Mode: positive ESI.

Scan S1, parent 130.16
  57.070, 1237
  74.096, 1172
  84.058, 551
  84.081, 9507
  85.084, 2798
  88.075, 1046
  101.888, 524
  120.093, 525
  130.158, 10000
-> Fragments with one fitting formula: 74.096 C4H12N+, 57.070 C4H9+. Formula: undetermined. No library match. Elutes at 685 s.

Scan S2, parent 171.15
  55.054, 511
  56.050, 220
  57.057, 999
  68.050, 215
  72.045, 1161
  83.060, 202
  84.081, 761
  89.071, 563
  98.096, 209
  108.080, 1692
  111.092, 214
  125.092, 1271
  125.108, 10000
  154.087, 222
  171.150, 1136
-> Fragments with one fitting formula: 125.108 C7H13N2+, 89.071 C3H9N2O+, 84.081 C5H10N+, 72.045 C3H6NO+, 55.054 C4H7+. Formula: undetermined. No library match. Elutes at 686 s.

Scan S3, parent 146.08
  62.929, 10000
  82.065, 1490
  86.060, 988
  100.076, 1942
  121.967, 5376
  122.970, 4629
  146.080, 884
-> Fragments with one fitting formula: 100.076 C5H10NO+, 86.060 C4H8NO+, 82.065 C5H8N+. Formula: undetermined. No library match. Elutes at 688 s.

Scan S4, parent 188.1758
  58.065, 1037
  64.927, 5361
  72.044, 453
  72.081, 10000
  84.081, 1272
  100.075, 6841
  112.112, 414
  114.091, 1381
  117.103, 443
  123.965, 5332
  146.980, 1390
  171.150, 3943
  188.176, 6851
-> Fragments with one fitting formula: 114.091 C6H12NO+, 100.075 C5H10NO+, 84.081 C5H10N+, 72.081 C4H10N+, 58.065 C3H8N+. Formula: undetermined. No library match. Elutes at 690 s.

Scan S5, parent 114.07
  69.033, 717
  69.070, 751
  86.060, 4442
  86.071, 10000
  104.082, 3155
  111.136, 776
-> Formula: undetermined. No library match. Elutes at 691 s.

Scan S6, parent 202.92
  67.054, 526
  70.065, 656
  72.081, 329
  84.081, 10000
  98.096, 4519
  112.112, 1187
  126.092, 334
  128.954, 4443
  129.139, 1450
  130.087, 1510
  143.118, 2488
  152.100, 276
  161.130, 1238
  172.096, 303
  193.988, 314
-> Formula: undetermined. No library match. Elutes at 692 s.

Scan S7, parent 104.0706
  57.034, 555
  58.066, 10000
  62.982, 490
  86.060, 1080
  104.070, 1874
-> Fragments with one fitting formula: 86.060 C4H8NO+, 58.066 C3H8N+, 57.034 C3H5O+. Formula: undetermined. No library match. Elutes at 693 s.

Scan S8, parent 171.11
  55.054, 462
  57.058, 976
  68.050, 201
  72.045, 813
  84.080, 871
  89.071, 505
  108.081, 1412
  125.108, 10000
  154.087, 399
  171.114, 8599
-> Fragments with one fitting formula: 89.071 C3H9N2O+. Formula: undetermined. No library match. Elutes at 693 s.

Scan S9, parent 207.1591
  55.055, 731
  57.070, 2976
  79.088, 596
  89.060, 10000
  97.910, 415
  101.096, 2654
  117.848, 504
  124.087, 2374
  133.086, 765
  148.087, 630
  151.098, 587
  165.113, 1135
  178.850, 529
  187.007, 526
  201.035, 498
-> Fragments with one fitting formula: 165.113 C8H13N4+, 151.098 C7H11N4+, 148.087 C8H10N3+, 133.086 C6H13O3+, 124.087 C6H10N3+, 101.096 C6H13O+, 89.060 C4H9O2+, 57.070 C4H9+. Formula: undetermined. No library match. Elutes at 693 s.

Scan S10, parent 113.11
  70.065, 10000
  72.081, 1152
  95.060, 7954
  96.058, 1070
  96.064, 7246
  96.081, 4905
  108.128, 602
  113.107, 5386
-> Formula: undetermined. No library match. Elutes at 694 s.

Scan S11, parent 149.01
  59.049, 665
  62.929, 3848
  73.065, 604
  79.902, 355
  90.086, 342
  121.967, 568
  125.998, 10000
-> Formula: undetermined. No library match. Elutes at 695 s.

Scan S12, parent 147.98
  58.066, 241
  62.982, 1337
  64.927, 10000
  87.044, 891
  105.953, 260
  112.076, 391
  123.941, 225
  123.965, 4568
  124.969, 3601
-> Likely inorganic or metal-containing ion. Elutes at 696 s.

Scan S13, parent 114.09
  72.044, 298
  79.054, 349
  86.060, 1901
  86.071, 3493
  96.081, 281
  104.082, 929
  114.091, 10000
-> Fragments with one fitting formula: 96.081 C6H10N+, 86.071 C3H8N3+, 86.060 C4H8NO+, 72.044 C3H6NO+. Formula: undetermined. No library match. Elutes at 697 s.

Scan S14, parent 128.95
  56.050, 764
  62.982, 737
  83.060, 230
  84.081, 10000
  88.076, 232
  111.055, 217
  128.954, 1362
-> Formula: undetermined. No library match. Elutes at 698 s.

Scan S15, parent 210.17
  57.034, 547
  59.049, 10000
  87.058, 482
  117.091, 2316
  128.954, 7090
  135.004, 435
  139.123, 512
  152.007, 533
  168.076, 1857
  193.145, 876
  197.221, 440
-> Fragments with one fitting formula: 139.123 C8H15N2+. Formula: undetermined. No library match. Elutes at 699 s.

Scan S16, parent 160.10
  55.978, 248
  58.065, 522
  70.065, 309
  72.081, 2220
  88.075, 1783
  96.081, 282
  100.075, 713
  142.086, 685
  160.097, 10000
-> Formula: undetermined. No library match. Elutes at 699 s.

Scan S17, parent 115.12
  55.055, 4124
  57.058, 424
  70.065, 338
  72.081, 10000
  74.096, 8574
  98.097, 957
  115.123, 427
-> Formula: undetermined. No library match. Elutes at 700 s.

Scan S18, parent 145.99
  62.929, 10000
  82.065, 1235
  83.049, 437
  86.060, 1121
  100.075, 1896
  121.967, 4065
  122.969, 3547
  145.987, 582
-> Likely inorganic or metal-containing ion. This scan alone may not settle the call. Elutes at 700 s.

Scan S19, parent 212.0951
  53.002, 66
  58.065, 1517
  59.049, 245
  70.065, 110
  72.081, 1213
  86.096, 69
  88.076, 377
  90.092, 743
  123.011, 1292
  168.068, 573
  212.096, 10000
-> Fragments with one fitting formula: 90.092 C4H12NO+, 88.076 C4H10NO+, 72.081 C4H10N+, 70.065 C4H8N+, 59.049 C3H7O+, 58.065 C3H8N+. Formula: undetermined. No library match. Elutes at 702 s.

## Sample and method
Organism: Homo sapiens
MS platform: Q Exactive
This injection: extract: chloroform/methanol/water (1:3:1); smoking: ExSmoker; clinical group: resistant hypertension patients; method: pHILIC, Q Exactive, positive mode MS/MS; material: urine
Dataset: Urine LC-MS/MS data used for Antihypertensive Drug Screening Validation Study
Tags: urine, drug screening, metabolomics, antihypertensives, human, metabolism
